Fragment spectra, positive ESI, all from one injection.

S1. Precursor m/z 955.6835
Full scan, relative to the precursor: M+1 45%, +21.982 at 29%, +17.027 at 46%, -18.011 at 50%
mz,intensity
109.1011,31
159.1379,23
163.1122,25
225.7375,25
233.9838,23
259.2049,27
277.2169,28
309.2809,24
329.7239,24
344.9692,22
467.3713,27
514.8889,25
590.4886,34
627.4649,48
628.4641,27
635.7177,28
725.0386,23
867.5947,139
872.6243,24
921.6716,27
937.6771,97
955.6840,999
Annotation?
Tentatively the lipid Hex2Cer 40:5;O2 (C52H91NO13, [M+NH4]+). Retention 325 s. CE 35.
Peaks: 955.6840 C52H95N2O13+ (precursor); 872.6243 C51H86NO10+ (loss of CH9NO3); 867.5947 C47H83N2O12+ (loss of C5H12O); 628.4641 C31H66NO11+; 627.4649 C32H67O11+; 467.3713 C28H51O5+; 277.2169 C18H29O2+; 259.2049 C18H27O+; 163.1122 C11H15O+; 159.1379 C9H19O2+; 109.1011 C8H13+

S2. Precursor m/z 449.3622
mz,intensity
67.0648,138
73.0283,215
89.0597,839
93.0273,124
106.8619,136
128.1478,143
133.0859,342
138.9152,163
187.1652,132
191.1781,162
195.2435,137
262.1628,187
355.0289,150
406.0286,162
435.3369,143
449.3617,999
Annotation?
Ion formula probably C26H50NaO4+. Another ion of the same compound would help confirm this. Retention 328 s. CE 35.

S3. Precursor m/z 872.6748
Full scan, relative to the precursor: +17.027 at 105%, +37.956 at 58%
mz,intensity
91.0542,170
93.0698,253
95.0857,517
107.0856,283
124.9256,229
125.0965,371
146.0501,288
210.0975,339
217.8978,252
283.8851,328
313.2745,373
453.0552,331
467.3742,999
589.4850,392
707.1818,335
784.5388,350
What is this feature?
By mass alone: 125.0965 C8H13O+, 107.0856 C8H11+, 95.0857 C7H11+, 93.0698 C7H9+, 91.0542 C7H7+. Commonly read as 91.0542 (benzyl or tropylium), though other structures fit. No formula scored well. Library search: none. Retention 330 s. CE 35.

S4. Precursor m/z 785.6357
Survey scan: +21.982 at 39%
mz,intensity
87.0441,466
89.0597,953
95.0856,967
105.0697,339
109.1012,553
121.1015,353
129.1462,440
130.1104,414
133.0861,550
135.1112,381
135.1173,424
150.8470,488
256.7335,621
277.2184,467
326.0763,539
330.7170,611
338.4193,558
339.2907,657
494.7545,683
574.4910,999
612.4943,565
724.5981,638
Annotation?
By mass alone: 109.1012 C8H13+, 105.0697 C8H9+, 95.0856 C7H11+, 89.0597 C4H9O2+, 87.0441 C4H7O2+. Commonly read as 89.0597 (polyethylene glycol unit), though other structures fit. No formula scored well. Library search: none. Retention 327 s. CE 35.

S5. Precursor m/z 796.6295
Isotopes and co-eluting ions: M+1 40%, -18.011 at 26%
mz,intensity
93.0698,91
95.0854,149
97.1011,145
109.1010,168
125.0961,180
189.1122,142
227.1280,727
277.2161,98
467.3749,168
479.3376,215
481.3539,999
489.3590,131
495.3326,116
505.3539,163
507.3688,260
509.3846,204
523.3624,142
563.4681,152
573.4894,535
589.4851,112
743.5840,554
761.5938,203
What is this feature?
Ion formula probably C46H86NO9+. Retention 329 s. CE 35.
Peaks: 761.5938 C46H81O8+ (loss of H2O + NH3); 743.5840 C46H79O7+ (loss of 2 H2O + NH3); 589.4851 C37H65O5+; 573.4894 C37H65O4+; 563.4681 C35H63O5+; 523.3624 C30H51O7+; 509.3846 C30H53O6+; 507.3688 C30H51O6+; 495.3326 C28H47O7+; 481.3539 C28H49O6+; 479.3376 C28H47O6+; 467.3749 C28H51O5+; 277.2161 C18H29O2+; 227.1280 C12H19O4+; 189.1122 C9H17O4+; 125.0961 C8H13O+; 109.1010 C8H13+; 97.1011 C7H13+; 95.0854 C7H11+; 93.0698 C7H9+

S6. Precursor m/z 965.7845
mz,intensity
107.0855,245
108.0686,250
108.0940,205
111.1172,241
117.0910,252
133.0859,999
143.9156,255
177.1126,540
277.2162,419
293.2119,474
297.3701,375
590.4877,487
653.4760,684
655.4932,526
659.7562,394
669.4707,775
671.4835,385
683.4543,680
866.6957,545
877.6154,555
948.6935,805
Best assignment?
By mass alone: 117.0910 C6H13O2+, 111.1172 C8H15+, 107.0855 C8H11+. No formula scored well. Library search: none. The spectrum may be mixed. Retention 326 s. CE 35.

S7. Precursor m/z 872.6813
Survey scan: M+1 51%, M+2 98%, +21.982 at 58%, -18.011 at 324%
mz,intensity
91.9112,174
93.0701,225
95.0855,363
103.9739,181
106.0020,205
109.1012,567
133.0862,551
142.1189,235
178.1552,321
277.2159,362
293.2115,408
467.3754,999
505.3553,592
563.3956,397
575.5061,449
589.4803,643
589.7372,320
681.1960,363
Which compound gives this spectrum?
By mass alone: 109.1012 C8H13+, 95.0855 C7H11+, 93.0701 C7H9+. No formula scored well. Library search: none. Retention 327 s. CE 35.

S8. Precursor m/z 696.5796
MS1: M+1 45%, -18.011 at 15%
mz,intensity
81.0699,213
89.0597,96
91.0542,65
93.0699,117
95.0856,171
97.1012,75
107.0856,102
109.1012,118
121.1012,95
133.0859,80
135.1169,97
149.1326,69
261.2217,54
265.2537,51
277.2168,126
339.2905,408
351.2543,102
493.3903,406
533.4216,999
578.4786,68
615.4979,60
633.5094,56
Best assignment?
Ion formula probably C41H78NO7+. A better scan would help confirm this. Retention 330 s. CE 35.
Peaks: 633.5094 C39H69O6+ (loss of C2H9NO); 615.4979 C39H67O5+ (loss of C2H11NO2); 578.4786 C35H64NO5+ (loss of C6H14O2); 493.3903 C30H53O5+; 351.2543 C21H35O4+; 339.2905 C21H39O3+; 277.2168 C18H29O2+; 265.2537 C18H33O+; 261.2217 C18H29O+; 149.1326 C11H17+; 109.1012 C8H13+; 107.0856 C8H11+; 97.1012 C7H13+; 95.0856 C7H11+; 93.0699 C7H9+; 91.0542 C7H7+; 81.0699 C6H9+

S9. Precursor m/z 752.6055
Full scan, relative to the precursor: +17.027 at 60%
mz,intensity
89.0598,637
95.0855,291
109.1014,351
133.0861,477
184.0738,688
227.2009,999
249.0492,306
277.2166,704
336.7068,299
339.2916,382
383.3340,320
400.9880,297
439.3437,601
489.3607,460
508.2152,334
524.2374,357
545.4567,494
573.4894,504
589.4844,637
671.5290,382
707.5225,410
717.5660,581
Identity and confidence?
Precursor loses H2O + NH3 to 717.5660. By mass alone: 109.1014 C8H13+, 95.0855 C7H11+, 89.0598 C4H9O2+. Commonly read as 89.0598 (polyethylene glycol unit), though other structures fit. No formula scored well. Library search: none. Retention 328 s. CE 35.

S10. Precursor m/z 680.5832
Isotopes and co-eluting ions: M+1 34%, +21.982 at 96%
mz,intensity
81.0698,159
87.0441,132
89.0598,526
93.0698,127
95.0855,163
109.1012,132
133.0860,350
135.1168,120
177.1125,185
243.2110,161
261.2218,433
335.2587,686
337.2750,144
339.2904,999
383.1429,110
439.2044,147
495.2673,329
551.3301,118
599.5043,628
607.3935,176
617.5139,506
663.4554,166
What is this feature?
Likely formula C41H74O6 ([M+NH4]+, ion C41H78NO6+). Retention 329 s. CE 35.
Peaks: 617.5139 C39H69O5+ (loss of C2H9NO); 599.5043 C39H67O4+ (loss of C2H11NO2); 339.2904 C21H39O3+; 337.2750 C21H37O3+; 335.2587 C21H35O3+; 261.2218 C18H29O+; 243.2110 C18H27+; 109.1012 C8H13+; 95.0855 C7H11+; 93.0698 C7H9+; 87.0441 C4H7O2+; 81.0698 C6H9+

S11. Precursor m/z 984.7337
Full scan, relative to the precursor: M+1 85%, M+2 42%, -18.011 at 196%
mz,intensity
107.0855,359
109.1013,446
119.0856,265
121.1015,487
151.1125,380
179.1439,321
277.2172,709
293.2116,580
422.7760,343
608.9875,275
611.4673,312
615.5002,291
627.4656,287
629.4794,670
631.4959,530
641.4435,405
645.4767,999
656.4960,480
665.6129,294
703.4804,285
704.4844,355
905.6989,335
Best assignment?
By mass alone: 151.1125 C10H15O+, 119.0856 C9H11+, 109.1013 C8H13+, 107.0855 C8H11+. No formula scored well. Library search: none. Retention 327 s. CE 35.

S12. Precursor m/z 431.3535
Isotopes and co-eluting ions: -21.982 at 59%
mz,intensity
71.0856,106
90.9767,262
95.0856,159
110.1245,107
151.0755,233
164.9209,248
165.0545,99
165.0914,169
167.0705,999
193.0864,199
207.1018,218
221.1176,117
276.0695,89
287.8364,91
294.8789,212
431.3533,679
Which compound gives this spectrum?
Ion formula probably C28H47O3+. A better scan would help confirm this. Retention 331 s. CE 35.
Structure candidates for C28H46O3 [M+H]+, most likely first: CC(=CCC1=C(O)C(C)=C(C)C(=O)C1=O)CCCC(C)CCCC(C)CCCC(C)C (9%); CC1=C(C)C2=C(CCC(C)(CCCC(C)CCCC(C)CCCC(C)C)O2)C(=O)C1=O (6%); COC1=C(CC=C(C)CCCC(C)CCCC(C)CCCC(C)C)C(=O)C(C)=CC1=O (4%); something else (81%)
Peaks: 431.3533 C28H47O3+ (precursor); 221.1176 C13H17O3+; 207.1018 C12H15O3+; 193.0864 C11H13O3+; 167.0705 C9H11O3+; 165.0914 C10H13O2+; 165.0545 C9H9O3+; 151.0755 C9H11O2+; 95.0856 C7H11+; 71.0856 C5H11+

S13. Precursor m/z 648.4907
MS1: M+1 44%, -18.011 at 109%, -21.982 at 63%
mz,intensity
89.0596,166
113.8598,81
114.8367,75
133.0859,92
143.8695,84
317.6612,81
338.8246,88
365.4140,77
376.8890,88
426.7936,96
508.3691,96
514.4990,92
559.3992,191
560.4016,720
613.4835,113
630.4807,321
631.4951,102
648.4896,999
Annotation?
Precursor loses H2O to 630.4807. By mass alone: 89.0596 C4H9O2+. Commonly read as 89.0596 (polyethylene glycol unit), though other structures fit. No formula scored well. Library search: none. Retention 325 s. CE 35.

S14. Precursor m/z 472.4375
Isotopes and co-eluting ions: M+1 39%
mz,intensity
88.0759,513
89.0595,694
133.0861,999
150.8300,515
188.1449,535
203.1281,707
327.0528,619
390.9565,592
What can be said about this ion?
Ion formula probably C28H58NO4+. Likely class: Fatty Acyls. A better scan would help confirm this. Retention 325 s. CE 35.
Peaks: 203.1281 C10H19O4+

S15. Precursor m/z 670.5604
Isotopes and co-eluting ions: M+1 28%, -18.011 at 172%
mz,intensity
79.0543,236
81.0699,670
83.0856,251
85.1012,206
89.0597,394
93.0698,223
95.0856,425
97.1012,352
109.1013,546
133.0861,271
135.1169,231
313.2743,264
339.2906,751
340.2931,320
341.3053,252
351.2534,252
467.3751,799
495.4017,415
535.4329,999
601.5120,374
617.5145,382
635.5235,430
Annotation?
Ion formula probably C39H76NO7+. A better scan would help confirm this. Retention 329 s. CE 35.
Peaks: 635.5235 C39H71O6+ (loss of H2O + NH3); 617.5145 C39H69O5+ (loss of 2 H2O + NH3); 467.3751 C28H51O5+; 351.2534 C21H35O4+; 341.3053 C21H41O3+; 339.2906 C21H39O3+; 313.2743 C19H37O3+; 109.1013 C8H13+; 97.1012 C7H13+; 95.0856 C7H11+; 93.0698 C7H9+; 85.1012 C6H13+; 83.0856 C6H11+; 81.0699 C6H9+; 79.0543 C6H7+

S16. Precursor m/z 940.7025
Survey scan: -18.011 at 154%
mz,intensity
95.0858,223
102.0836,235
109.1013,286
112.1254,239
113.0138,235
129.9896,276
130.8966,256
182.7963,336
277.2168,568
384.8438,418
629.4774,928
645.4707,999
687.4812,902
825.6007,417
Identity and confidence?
By mass alone: 109.1013 C8H13+, 95.0858 C7H11+. No formula scored well. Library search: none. Retention 325 s. CE 35.

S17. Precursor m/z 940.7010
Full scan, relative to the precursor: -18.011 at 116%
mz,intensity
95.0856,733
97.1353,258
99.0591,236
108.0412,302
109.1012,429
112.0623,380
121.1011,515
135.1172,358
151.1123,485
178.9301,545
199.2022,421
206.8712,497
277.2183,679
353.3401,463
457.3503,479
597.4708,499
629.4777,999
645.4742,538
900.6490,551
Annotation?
By mass alone: 151.1123 C10H15O+, 109.1012 C8H13+, 95.0856 C7H11+. No formula scored well. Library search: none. Retention 328 s. CE 35.

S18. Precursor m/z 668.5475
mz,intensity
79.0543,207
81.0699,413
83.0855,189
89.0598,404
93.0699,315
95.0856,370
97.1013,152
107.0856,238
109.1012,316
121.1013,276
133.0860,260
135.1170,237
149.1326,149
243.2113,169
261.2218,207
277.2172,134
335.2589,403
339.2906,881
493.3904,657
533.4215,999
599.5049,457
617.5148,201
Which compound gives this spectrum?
Ion formula probably C39H74NO7+. The spectrum may be mixed. Retention 330 s. CE 35.
Peaks: 493.3904 C30H53O5+ (loss of C9H21NO2); 339.2906 C21H39O3+; 335.2589 C21H35O3+; 277.2172 C18H29O2+; 261.2218 C18H29O+; 243.2113 C18H27+; 149.1326 C11H17+; 109.1012 C8H13+; 107.0856 C8H11+; 97.1013 C7H13+; 95.0856 C7H11+; 93.0699 C7H9+; 83.0855 C6H11+; 81.0699 C6H9+; 79.0543 C6H7+

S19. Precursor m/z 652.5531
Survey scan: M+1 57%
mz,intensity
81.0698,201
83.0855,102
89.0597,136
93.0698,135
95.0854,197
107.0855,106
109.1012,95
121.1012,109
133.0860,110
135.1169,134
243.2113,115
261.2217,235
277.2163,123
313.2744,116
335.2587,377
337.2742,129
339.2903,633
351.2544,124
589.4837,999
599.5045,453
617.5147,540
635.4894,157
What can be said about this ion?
Ion formula probably C39H74NO6+. Retention 329 s. CE 35.
Peaks: 617.5147 C39H69O5+ (loss of H2O + NH3); 599.5045 C39H67O4+ (loss of 2 H2O + NH3); 589.4837 C37H65O5+ (loss of C2H9NO); 351.2544 C21H35O4+; 339.2903 C21H39O3+; 337.2742 C21H37O3+; 335.2587 C21H35O3+; 313.2744 C19H37O3+; 277.2163 C18H29O2+; 261.2217 C18H29O+; 243.2113 C18H27+; 109.1012 C8H13+; 107.0855 C8H11+; 95.0854 C7H11+; 93.0698 C7H9+; 83.0855 C6H11+; 81.0698 C6H9+

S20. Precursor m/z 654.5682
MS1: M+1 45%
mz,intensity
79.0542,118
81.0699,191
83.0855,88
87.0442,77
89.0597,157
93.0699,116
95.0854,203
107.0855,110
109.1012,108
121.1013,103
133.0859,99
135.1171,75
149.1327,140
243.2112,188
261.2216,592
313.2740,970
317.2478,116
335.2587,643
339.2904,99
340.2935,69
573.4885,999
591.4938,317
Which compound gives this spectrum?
Likely formula C39H72O6 ([M+NH4]+, ion C39H76NO6+). Retention 327 s. CE 35.
Peaks: 573.4885 C37H65O4+ (loss of C2H11NO2); 339.2904 C21H39O3+; 335.2587 C21H35O3+; 317.2478 C21H33O2+; 313.2740 C19H37O3+; 261.2216 C18H29O+; 243.2112 C18H27+; 149.1327 C11H17+; 109.1012 C8H13+; 107.0855 C8H11+; 95.0854 C7H11+; 93.0699 C7H9+; 87.0442 C4H7O2+; 83.0855 C6H11+; 81.0699 C6H9+; 79.0542 C6H7+

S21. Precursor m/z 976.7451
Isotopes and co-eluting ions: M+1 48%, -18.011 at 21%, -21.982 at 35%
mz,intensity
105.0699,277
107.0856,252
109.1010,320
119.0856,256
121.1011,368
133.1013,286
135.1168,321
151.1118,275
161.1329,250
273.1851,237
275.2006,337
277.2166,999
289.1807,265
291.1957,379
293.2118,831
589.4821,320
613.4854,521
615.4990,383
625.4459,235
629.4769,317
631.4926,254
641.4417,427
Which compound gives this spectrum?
By mass alone: 161.1329 C12H17+, 151.1118 C10H15O+, 119.0856 C9H11+, 109.1010 C8H13+, 107.0856 C8H11+, 105.0699 C8H9+. No formula scored well. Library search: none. Retention 331 s. CE 35.

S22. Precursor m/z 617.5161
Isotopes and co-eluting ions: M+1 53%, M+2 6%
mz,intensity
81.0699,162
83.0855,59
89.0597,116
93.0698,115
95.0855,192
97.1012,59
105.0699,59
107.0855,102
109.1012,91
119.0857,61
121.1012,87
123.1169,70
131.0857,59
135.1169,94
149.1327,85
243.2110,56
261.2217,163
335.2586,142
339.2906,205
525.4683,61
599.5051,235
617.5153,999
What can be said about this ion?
Ion formula probably C39H69O5+. Retention 331 s. CE 35.
Peaks: 617.5153 C39H69O5+ (precursor); 599.5051 C39H67O4+ (loss of H2O); 525.4683 C36H61O2+ (loss of C3H8O3); 339.2906 C21H39O3+; 335.2586 C21H35O3+; 261.2217 C18H29O+; 243.2110 C18H27+; 149.1327 C11H17+; 131.0857 C10H11+; 123.1169 C9H15+; 119.0857 C9H11+; 109.1012 C8H13+; 107.0855 C8H11+; 105.0699 C8H9+; 97.1012 C7H13+; 95.0855 C7H11+; 93.0698 C7H9+; 83.0855 C6H11+; 81.0699 C6H9+

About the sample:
Organism: Homo sapiens
Mass spectrometer: Obitrap ID-X Tribrid
Material: tibial bone
Clinical group: deceased body donor
Decomposition stage: Fresh
Method: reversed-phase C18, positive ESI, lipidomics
Time: 2-10 days (fresh, pre-placement)
Study: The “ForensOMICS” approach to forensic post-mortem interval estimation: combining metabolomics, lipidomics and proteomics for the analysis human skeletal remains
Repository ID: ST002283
